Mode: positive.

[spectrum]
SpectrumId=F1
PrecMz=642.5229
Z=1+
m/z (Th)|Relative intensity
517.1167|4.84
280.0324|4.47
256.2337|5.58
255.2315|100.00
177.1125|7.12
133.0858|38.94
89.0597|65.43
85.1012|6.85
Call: Low-mass fragments fit 133.0858 C6H13O3+, 89.0597 C4H9O2+, 85.1012 C6H13+. Often a marker: 133.0858 (polyethylene glycol unit), 89.0597 (polyethylene glycol unit); isomers are possible. It comes off at 0.9 min.

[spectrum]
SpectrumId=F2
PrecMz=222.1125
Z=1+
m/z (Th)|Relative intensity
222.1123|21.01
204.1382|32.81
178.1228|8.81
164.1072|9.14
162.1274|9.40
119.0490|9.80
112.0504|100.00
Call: Tentative composition C12H16NO3+. It comes off at 3.8 min.

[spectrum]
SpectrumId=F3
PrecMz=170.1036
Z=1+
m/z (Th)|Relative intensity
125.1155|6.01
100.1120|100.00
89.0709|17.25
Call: Low-mass fragments fit 100.1120 C6H14N+, 89.0709 C3H9N2O+. It comes off at 4.2 min.

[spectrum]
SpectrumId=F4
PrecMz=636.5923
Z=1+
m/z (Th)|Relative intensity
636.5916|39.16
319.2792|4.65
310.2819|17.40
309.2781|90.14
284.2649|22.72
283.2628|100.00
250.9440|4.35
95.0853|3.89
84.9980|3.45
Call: Likely formula C40H78NO4 ([M]+, ion C40H78NO4+). It comes off at 3.3 min.
Peak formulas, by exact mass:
m/z 636.5916 precursor
m/z 309.2781 C20H37O2+
m/z 283.2628 C18H35O2+
Structure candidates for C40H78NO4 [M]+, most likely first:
0.21 CCCCCCCCC=CCCCCCCCC(=O)OCC[N+](C)(C)CCOC(=O)CCCCCCCCCCCCCCC (in silico)
0.79 none of these

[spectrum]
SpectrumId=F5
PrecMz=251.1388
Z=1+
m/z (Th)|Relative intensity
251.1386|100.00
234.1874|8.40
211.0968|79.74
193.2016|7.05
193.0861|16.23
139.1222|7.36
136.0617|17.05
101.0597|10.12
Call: Low-mass fragments fit 101.0597 C5H9O2+. It comes off at 3.3 min.

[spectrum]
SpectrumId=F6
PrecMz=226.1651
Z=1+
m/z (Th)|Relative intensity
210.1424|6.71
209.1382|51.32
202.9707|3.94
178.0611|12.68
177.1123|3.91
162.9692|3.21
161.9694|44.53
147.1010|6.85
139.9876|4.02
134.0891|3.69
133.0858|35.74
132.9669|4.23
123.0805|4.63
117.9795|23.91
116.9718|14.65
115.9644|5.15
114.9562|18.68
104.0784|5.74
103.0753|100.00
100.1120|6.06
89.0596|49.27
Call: [M+NH4]+ of C9H20O5; a weak lead is COCCOCCOCCOCCO or something close to it. Class: Organooxygen compounds. It comes off at 0.9 min.
Peak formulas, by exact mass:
m/z 209.1382 C9H21O5+ (NH3 lost)
m/z 147.1010 C7H15O3+ (C2H9NO2 lost)
m/z 133.0858 C6H13O3+ (C3H11NO2 lost)
m/z 123.0805 C8H11O+
m/z 103.0753 C5H11O2+
m/z 89.0596 C4H9O2+
Structure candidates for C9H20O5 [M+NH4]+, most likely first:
0.42 COCCOCCOCCOCCO
0.58 none of these

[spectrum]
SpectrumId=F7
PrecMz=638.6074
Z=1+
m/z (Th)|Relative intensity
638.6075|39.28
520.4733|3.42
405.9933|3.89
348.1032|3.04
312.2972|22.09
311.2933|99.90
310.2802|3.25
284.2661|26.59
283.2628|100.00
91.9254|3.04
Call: Tentative composition C40H80NO4+. It comes off at 3.2 min.
Peak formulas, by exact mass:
m/z 638.6075 precursor
m/z 311.2933 C20H39O2+
m/z 283.2628 C18H35O2+

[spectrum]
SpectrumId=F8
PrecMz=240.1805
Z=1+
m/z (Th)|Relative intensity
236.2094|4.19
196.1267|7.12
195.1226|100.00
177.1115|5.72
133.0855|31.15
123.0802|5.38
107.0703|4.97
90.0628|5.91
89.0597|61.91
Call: Likely 3,6,9,12-Tetraoxatetradecan-1-ol, CCOCCOCCOCCOCCO (C10H22O5, [M+NH4]+). It comes off at 1.1 min.
Peak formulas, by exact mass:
m/z 195.1226 C8H19O5+ (C2H7N lost)
m/z 177.1115 C8H17O4+ (C2H9NO lost)
m/z 123.0802 C8H11O+
m/z 107.0703 C4H11O3+
m/z 89.0597 C4H9O2+
Structure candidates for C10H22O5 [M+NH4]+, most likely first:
0.73 3,6,9,12-Tetraoxatetradecan-1-ol, CCOCCOCCOCCOCCO
0.27 none of these

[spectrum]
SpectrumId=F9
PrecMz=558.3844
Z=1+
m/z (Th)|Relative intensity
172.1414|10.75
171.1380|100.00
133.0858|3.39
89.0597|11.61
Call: Likely CCCCCCCC(=O)OCCOCCOCCOCCOCCOCCOCCOCCOCCO (C26H52O11, [M+NH4]+). Class: Fatty Acyls. It comes off at 1.0 min.
Peak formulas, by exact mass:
m/z 171.1380 C10H19O2+
m/z 89.0597 C4H9O2+
Structure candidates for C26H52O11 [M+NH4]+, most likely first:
0.74 CCCCCCCC(=O)OCCOCCOCCOCCOCCOCCOCCOCCOCCO
0.05 CCCCC(CC)C(=O)OCCOCCOCCOCCOCCOCCOCCOCCOCCO
0.21 none of these

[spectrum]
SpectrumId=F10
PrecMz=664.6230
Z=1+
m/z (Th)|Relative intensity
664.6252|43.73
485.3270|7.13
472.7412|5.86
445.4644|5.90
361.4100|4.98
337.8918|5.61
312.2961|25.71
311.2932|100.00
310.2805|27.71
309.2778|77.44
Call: Tentative formulas, best first: C42H82NO4+, score 0.65. If C42H82NO4+: fragment formulas: 311.2932 C20H39O2+, 309.2778 C20H37O2+. It comes off at 3.2 min.

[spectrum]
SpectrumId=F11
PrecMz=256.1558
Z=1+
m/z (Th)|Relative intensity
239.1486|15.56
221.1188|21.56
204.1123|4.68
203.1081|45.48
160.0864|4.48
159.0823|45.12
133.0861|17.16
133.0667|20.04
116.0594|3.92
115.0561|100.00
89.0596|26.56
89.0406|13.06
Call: Mass differences fit H2O + NH3 to 221.1188. Low-mass fragments fit 133.0861 C6H13O3+, 89.0596 C4H9O2+. Often a marker: 133.0861 (polyethylene glycol unit), 89.0596 (polyethylene glycol unit); isomers are possible. It comes off at 1.2 min.

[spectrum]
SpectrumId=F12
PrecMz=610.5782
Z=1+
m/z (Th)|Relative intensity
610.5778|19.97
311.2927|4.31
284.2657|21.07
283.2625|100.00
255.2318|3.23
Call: Tentative composition C38H76NO4+. It comes off at 3.3 min.
Peak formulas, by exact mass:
m/z 610.5778 precursor
m/z 283.2625 C18H35O2+
Structure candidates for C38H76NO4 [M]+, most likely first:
0.36 bis(2-hexadecanoyloxyethyl)-dimethylazanium, CCCCCCCCCCCCCCCC(=O)OCC[N+](C)(C)CCOC(=O)CCCCCCCCCCCCCCC
0.64 none of these

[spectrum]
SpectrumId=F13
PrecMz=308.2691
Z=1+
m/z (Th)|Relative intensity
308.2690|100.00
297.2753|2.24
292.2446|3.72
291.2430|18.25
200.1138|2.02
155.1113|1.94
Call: Likely formula C18H33N3O ([M+H]+, ion C18H34N3O+). It comes off at 3.8 min.
Peak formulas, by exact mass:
m/z 308.2690 precursor
m/z 291.2430 C18H31N2O+ (NH3 lost)

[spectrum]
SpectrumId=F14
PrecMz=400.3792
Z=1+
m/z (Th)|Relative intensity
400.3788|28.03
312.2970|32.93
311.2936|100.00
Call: [M]+ of C24H50NO3; a weak lead is 2-hydroxyethyl-dimethyl-(2-octadecanoyloxyethyl)azanium, CCCCCCCCCCCCCCCCCC(=O)OCC[N+](C)(C)CCO or something close to it. It comes off at 3.6 min.
Peak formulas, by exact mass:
m/z 400.3788 precursor
m/z 311.2936 C20H39O2+ (C4H11NO lost)
Structure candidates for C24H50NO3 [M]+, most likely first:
0.59 2-hydroxyethyl-dimethyl-(2-octadecanoyloxyethyl)azanium, CCCCCCCCCCCCCCCCCC(=O)OCC[N+](C)(C)CCO
0.41 none of these

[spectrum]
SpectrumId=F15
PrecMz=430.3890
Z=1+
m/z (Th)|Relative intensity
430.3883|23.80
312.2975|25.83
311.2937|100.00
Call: [M]+ of C25H52NO4; a weak lead is bis(2-hydroxyethyl)-methyl-(2-octadecanoyloxyethyl)azanium, CCCCCCCCCCCCCCCCCC(=O)OCC[N+](C)(CCO)CCO or something close to it. It comes off at 3.6 min.
Peak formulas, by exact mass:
m/z 430.3883 precursor
m/z 311.2937 C20H39O2+
Structure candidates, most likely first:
0.62 bis(2-hydroxyethyl)-methyl-(2-octadecanoyloxyethyl)azanium, CCCCCCCCCCCCCCCCCC(=O)OCC[N+](C)(CCO)CCO as [M]+
0.04 2-(2-prop-2-enoxyethoxy)ethyl octadecanoate, C=CCOCCOCCOC(=O)CCCCCCCCCCCCCCCCC as [M+NH4]+
0.03 2-[2-[2-(methylamino)ethoxy]ethoxy]ethyl octadecanoate, CCCCCCCCCCCCCCCCCC(=O)OCCOCCOCCNC as [M+H]+
0.31 none of these

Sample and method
Mass spectrometer: Q Exactive
This injection: run type: pooled QC; method: HILIC positive DDA Q Exactive
Study: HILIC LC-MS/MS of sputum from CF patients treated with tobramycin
